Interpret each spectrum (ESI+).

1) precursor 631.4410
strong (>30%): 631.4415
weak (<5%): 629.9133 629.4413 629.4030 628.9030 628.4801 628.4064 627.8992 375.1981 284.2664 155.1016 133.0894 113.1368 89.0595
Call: Tentative composition C32H64NaO10+. It comes off at 441 s.

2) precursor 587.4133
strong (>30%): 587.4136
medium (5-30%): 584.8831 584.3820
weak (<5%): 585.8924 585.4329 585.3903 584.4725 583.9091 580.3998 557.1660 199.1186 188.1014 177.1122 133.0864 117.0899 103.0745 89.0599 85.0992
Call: Tentative composition C30H60NaO9+. It comes off at 442 s.

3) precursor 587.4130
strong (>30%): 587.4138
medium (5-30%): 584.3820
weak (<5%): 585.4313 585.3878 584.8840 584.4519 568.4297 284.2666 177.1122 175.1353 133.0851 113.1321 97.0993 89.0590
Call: Tentative composition C30H60NaO9+. It comes off at 443 s.

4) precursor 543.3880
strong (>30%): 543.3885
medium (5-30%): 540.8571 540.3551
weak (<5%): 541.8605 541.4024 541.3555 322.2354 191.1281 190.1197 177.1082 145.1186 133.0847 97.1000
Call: The ion is C28H56NaO8+. This ion alone may not settle the call. It comes off at 443 s.

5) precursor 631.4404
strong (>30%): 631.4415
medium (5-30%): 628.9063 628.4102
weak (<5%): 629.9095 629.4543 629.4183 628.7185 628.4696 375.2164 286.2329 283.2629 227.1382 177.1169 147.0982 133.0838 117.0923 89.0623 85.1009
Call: Tentative composition C32H64NaO10+. A better scan would help confirm this. It comes off at 443 s.

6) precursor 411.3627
strong (>30%): 411.3615 245.1928 233.1922 215.1782 [C16H23+] 123.1172 [C9H15+]
medium (5-30%): 409.3544 393.3533 329.2788 246.1941 234.1920 231.1833 213.1621 201.1635 [C15H21+] 179.1803 137.1318 [C10H17+] 121.1018 [C9H13+] 119.0859 [C9H11+] 109.1009 [C8H13+]
Call: Tentative composition C29H47O+. Estimated probability 0.86. It comes off at 443 s.
Ranked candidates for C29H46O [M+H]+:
  4,4-Dimethylcholesta-8,14,24-trienol, CC(C)=CCCC(C)C1CC=C2C3=C(CCC21C)C1(C)CCC(O)C(C)(C)C1CC3 (0.26)
  CCCC(C)=CCCC(C)C1CC=C2C3=C(CCC21C)C1(C)CCC(O)CC1CC3 (0.05)
  CC(=CCCC(C)C1CC=C2C3=C(CCC21C)C1(C)CCCC(C)(C)C1CC3)CO (0.05)
  not listed (0.64)

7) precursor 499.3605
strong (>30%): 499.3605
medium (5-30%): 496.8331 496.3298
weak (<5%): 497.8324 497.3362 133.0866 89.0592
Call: The ion is C26H52NaO7+. This ion alone may not settle the call. It comes off at 445 s.

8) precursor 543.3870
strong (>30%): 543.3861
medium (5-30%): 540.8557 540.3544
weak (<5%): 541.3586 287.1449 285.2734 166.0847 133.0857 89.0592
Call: The ion is C28H56NaO8+. This ion alone may not settle the call. It comes off at 445 s.

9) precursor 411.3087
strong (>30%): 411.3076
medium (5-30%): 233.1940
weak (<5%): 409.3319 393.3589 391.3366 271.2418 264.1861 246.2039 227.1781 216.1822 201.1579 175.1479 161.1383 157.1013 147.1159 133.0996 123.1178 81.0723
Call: Small ions: 157.1013 C12H13+, 147.1159 C11H15+. Formula: undetermined. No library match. It comes off at 447 s.

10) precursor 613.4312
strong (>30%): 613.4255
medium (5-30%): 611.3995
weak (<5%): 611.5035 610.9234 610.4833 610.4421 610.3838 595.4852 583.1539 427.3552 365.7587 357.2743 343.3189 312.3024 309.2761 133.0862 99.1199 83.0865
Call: Tentative composition C32H62NaO9+. A better scan would help confirm this. It comes off at 450 s.

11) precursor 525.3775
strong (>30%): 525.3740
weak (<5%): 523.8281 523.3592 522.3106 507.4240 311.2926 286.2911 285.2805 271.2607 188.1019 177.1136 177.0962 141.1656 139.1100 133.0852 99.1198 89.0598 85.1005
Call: Tentative composition C28H54NaO7+. A better scan would help confirm this. It comes off at 452 s.

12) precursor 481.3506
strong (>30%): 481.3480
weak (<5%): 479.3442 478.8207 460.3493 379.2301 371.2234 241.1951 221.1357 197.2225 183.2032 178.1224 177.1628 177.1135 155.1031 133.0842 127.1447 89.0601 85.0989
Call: The ion is C26H50NaO6+. This ion alone may not settle the call. It comes off at 452 s.

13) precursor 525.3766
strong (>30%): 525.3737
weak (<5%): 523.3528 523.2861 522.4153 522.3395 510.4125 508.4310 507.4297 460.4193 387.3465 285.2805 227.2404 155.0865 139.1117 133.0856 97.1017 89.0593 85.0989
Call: The ion is C28H54NaO7+. A better scan would help confirm this. It comes off at 453 s.

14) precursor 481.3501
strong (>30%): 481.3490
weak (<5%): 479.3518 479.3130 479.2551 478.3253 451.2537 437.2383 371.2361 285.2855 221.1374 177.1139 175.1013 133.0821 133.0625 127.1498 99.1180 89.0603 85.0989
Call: The ion is C26H50NaO6+. This ion alone may not settle the call. It comes off at 453 s.

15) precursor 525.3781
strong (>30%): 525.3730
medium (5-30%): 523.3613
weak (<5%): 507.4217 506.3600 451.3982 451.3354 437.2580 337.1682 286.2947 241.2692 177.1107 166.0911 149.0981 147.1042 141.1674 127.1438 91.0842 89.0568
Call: Tentative composition C28H54NaO7+. A better scan would help confirm this. It comes off at 453 s.

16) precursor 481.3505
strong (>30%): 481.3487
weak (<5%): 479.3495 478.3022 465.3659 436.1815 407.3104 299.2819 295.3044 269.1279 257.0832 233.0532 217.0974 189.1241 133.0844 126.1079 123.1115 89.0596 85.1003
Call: The ion is C26H50NaO6+. This ion alone may not settle the call. It comes off at 454 s.

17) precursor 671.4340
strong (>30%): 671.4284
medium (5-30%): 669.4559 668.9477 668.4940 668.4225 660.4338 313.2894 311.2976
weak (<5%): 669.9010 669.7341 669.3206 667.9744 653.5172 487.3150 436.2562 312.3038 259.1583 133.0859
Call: Small ions: 133.0859 C6H13O3+. Possible markers: 133.0859 (polyethylene glycol unit). Formula: undetermined. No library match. It comes off at 457 s.

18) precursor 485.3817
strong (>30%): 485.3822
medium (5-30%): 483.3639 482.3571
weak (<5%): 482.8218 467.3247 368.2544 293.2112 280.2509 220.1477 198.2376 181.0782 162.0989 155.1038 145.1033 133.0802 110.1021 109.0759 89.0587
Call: Tentative composition C26H54NaO6+. A better scan would help confirm this. It comes off at 457 s.

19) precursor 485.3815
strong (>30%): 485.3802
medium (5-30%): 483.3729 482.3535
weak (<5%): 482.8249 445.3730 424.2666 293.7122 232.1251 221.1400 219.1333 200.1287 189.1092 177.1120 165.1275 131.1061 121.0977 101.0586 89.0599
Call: Tentative composition C26H54NaO6+. A better scan would help confirm this. It comes off at 458 s.

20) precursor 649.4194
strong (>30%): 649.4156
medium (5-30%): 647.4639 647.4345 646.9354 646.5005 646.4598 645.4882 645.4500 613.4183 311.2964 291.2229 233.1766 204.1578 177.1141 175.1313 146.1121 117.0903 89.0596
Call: Small ions: 89.0596 C4H9O2+. Possible markers: 89.0596 (polyethylene glycol unit). Formula: undetermined. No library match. It comes off at 458 s.

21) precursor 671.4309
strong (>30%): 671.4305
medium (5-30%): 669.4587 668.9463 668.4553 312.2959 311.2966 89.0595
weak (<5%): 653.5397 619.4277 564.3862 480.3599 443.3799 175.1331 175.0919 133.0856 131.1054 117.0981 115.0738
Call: Small ions: 133.0856 C6H13O3+, 89.0595 C4H9O2+. Possible markers: 133.0856 (polyethylene glycol unit), 89.0595 (polyethylene glycol unit). Formula: undetermined. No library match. It comes off at 459 s.

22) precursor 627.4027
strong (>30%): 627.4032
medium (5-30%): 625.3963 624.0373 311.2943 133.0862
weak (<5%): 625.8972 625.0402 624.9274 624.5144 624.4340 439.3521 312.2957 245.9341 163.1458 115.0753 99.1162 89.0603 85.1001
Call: Small ions: 133.0862 C6H13O3+, 115.0753 C6H11O2+, 99.1162 C7H15+, 89.0603 C4H9O2+. Possible markers: 133.0862 (polyethylene glycol unit). Formula: undetermined. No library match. It comes off at 460 s.

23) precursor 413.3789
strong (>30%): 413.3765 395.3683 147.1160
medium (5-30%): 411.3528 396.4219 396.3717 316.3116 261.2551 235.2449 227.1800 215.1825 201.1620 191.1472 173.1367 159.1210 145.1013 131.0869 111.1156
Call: Tentative composition C29H49O+. It comes off at 462 s.

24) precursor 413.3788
strong (>30%): 413.3773 [C29H49O+ (precursor)] 395.3673 [C29H47+]
medium (5-30%): 411.3464 411.3112 396.3768 261.2621 241.1906 213.1646 201.1624 175.1471 [C13H19+] 173.1327 [C13H17+] 161.1319 [C12H17+] 159.1164 [C12H15+] 147.1181 135.1205 131.0887 123.1203 109.0992
Call: Tentative composition C29H49O+. Estimated probability 0.89. It comes off at 464 s.
Ranked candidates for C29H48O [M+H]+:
  Conicasterol, C=C1C(O)CCC2(C)C1CCC1=C3CCC(C(C)CCC(C)C(C)C)C3(C)CCC12 (0.08)
  24-Methylenelophenol, C=C(CCC(C)C1CCC2C3=CCC4C(C)C(O)CCC4(C)C3CCC21C)C(C)C (0.07)
  CC(C)CCCC(C)C1CCC2C3=CC=C4CCC(O)CCC4(C)C(CCC21C)C3 (0.04)
  not listed (0.81)

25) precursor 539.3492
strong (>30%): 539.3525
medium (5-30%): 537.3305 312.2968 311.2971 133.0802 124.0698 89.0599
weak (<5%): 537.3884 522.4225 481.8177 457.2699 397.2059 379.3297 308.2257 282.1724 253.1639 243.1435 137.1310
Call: Small ions: 89.0599 C4H9O2+. Possible markers: 89.0599 (polyethylene glycol unit). Formula: undetermined. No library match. It comes off at 464 s.
